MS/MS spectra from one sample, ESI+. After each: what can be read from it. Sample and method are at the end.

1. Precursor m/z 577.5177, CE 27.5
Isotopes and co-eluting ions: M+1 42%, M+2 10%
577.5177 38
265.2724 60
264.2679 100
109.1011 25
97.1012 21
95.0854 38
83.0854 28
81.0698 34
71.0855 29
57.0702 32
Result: Best ion formula, uncertain: C37H69O4+. Estimated probability 0.77. tR 21.5 min.

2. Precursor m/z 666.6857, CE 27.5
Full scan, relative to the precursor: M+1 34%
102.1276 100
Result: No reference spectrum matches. Candidate ion formulas, none certain: C42H88N3O2+ (score 0.59, explains 73%). Small ions: 102.1276 C6H16N+. tR 21.5 min.

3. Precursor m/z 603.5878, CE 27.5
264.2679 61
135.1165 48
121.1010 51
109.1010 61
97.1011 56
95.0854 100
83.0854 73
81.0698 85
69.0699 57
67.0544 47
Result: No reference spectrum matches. No confident formula. Small ions: 95.0854 C7H11+, 83.0854 C6H11+, 81.0698 C6H9+. The spectrum may be mixed. tR 21.6 min.

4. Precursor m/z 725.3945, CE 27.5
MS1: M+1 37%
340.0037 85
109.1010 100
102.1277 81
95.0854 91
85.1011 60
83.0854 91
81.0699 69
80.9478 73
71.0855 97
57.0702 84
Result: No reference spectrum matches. No confident formula. Small ions: 109.1010 C8H13+, 83.0854 C6H11+, 71.0855 C5H11+. tR 21.5 min.

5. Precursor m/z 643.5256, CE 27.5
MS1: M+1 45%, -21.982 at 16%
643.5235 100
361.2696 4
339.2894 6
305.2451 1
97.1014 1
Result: Fragments: 361.2696 C21H38NaO3+, 339.2894 C21H39O3+, 305.2451 C18H34NaO2+, 97.1014 C7H13+. Likely formula C39H72O5 ([M+Na]+, ion C39H72NaO5+). Class: Glycerolipids. Estimated probability 0.99. tR 21.6 min.

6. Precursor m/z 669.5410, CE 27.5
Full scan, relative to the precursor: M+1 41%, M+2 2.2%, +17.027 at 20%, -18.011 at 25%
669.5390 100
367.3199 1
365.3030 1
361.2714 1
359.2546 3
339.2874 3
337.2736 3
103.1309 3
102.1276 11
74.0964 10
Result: The ion is C41H74NaO5+. Another ion of the same compound would help confirm this. tR 21.5 min.

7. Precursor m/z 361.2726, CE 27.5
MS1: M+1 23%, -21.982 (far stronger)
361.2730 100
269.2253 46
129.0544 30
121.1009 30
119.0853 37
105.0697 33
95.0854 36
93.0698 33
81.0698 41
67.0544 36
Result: Tentatively the lipid MG 20:4 (C23H38O4, [M+H-H2O]+). A better scan would help confirm this. Estimated probability 0.66. tR 21.4 min.

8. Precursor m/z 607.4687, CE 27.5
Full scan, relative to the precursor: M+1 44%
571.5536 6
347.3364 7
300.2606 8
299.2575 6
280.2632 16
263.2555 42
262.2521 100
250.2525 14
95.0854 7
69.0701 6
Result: The ion is C35H68KO5+. Another ion of the same compound would help confirm this. Much of the strong signal is not assigned to this ion. tR 21.5 min.

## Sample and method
MS platform: Thermo Q Exactive Orbitrap
Run details: method: positive mode; run type: pooled QC; chromatography: Reversed phase; Imtakt Cadenza CD-C18 (150 x 2.1mm, 3um); genotype: CHCHD10 S55L Het; sample source: Heart; material: Heart
Data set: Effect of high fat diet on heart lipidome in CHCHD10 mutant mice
